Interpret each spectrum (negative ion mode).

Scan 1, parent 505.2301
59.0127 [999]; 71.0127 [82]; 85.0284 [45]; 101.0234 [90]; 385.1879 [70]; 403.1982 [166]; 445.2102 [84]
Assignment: Ranked ion formulas (unconfirmed): C24H33N4O8- (89% of fragment height). Collision energy 27.5.

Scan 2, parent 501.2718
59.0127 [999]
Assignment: Ranked ion formulas (unconfirmed): C26H37N4O6- (94% of fragment height). Collision energy 27.5.

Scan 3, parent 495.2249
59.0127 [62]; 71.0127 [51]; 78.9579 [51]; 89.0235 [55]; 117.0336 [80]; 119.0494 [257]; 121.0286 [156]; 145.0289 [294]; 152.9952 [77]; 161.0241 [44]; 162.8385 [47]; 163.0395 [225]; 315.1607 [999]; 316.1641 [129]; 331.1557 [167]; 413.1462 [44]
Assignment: Ranked ion formulas (unconfirmed): C26H31N4O6- (86% of fragment height). Neutral losses: C6H12O6 to 315.1607. Collision energy 27.5.

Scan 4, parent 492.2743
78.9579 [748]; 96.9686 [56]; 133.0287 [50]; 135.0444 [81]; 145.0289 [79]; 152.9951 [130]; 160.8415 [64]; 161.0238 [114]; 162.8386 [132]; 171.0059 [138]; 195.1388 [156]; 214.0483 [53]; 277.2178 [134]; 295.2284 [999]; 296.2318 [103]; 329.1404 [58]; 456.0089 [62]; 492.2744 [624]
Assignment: Tentatively the lipid LPE 18:2;O (C23H44NO8P, [M-H]-). Collision energy 27.5.
Peaks: 135.0444 C8H7O2-; 145.0289 C9H5O2-; 152.9951 C3H6O5P-; 161.0238 C9H5O3-; 171.0059 C3H8O6P-; 195.1388 C12H19O2-; 214.0483 C5H13NO6P-; 277.2178 C18H29O2-; 295.2284 C18H31O3-; 492.2744 precursor

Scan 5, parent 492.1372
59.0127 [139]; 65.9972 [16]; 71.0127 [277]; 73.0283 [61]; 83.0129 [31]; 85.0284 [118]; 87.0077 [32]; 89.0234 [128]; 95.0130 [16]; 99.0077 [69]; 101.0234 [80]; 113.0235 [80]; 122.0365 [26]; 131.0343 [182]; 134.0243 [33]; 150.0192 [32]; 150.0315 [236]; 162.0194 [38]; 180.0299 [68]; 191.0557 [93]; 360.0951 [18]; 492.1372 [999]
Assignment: Ranked ion formulas (unconfirmed): C20H22N5O10- (93% of fragment height). Fragments with one fitting formula: 150.0315 C6H4N3O2-, 122.0365 C5H4N3O-. Collision energy 27.5.

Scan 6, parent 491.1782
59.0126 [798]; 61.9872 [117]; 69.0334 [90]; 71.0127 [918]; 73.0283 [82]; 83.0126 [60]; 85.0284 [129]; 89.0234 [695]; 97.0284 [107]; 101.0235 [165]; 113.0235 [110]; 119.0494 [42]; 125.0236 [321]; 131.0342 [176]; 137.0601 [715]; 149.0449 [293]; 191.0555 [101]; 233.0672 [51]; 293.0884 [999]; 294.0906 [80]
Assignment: Ranked ion formulas (unconfirmed): C22H27N4O9- (96% of fragment height). Collision energy 27.5.

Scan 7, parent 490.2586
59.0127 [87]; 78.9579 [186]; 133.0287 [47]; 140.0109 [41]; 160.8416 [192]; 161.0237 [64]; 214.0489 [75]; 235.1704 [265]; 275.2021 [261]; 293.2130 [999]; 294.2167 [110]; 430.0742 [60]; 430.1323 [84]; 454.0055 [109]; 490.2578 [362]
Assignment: Ranked ion formulas (unconfirmed): C22H40N3O7S- (70% of fragment height). Collision energy 27.5.

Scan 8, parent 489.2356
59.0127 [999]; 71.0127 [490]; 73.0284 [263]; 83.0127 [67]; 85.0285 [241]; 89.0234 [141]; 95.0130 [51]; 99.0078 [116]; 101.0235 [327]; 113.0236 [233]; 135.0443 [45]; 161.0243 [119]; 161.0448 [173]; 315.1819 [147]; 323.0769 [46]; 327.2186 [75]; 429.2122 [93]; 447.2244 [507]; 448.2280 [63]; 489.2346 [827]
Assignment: Ranked ion formulas (unconfirmed): C24H33N4O7- (93% of fragment height). Collision energy 27.5.

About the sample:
Source given for the study: Michelia maudiae
MS platform: Q Exactive
Data set: Reference metabolome of Michelia maudiae, several tissues, redundant spectra removed
